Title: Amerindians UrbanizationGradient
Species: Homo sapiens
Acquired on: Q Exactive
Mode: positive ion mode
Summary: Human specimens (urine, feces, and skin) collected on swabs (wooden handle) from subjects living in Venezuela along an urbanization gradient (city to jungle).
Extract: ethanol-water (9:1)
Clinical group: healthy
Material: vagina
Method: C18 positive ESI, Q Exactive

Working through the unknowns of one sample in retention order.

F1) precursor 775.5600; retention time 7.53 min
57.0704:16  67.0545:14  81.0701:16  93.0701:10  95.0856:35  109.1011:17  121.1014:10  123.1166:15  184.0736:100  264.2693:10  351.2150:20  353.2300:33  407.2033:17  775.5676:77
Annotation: By mass alone: 123.1166 C9H15+, 109.1011 C8H13+, 95.0856 C7H11+, 93.0701 C7H9+, 81.0701 C6H9+, 67.0545 C5H7+, 57.0704 C4H9+.

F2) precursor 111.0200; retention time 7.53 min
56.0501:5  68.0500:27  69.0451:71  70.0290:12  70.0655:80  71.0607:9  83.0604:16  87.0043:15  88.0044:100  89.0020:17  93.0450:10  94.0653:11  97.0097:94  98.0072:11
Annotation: Not annotated.

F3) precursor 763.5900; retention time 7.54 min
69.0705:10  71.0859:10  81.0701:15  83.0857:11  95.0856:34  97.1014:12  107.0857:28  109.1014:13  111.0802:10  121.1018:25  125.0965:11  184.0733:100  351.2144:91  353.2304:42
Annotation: By mass alone: 125.0965 C8H13O+, 109.1014 C8H13+, 107.0857 C8H11+, 97.1014 C7H13+, 95.0856 C7H11+, 83.0857 C6H11+, 81.0701 C6H9+, 71.0859 C5H11+, 69.0705 C5H9+.

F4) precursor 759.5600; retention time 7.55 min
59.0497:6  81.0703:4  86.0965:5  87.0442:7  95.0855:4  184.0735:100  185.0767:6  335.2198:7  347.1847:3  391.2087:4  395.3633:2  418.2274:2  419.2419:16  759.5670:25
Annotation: By mass alone: 87.0442 C4H7O2+, 86.0965 C5H12N+, 59.0497 C3H7O+.

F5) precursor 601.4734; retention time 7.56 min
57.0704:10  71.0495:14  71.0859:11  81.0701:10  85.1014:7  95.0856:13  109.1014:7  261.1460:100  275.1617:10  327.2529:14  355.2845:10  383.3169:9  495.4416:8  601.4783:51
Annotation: By mass alone: 109.1014 C8H13+, 95.0856 C7H11+, 85.1014 C6H13+, 81.0701 C6H9+, 71.0859 C5H11+, 71.0495 C4H7O+, 57.0704 C4H9+.

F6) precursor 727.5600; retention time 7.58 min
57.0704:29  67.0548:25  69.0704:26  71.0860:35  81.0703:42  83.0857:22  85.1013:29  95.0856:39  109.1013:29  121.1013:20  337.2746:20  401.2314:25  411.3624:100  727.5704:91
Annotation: Formula candidates: C44H75N2O6+, score 0.09. By mass alone: 109.1013 C8H13+, 95.0856 C7H11+, 85.1013 C6H13+, 83.0857 C6H11+, 81.0703 C6H9+, 71.0860 C5H11+, 69.0704 C5H9+, 67.0548 C5H7+, 57.0704 C4H9+.

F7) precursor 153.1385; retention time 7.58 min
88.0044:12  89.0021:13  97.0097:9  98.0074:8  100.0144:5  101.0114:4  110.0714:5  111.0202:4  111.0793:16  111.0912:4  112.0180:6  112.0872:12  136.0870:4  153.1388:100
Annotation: The ion is C9H17N2+. A better scan would help confirm this.

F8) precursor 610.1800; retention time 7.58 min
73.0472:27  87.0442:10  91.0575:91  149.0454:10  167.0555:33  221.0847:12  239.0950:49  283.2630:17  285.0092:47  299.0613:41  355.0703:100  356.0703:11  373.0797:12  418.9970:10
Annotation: Likely siloxane background ion. (p = 0.95)
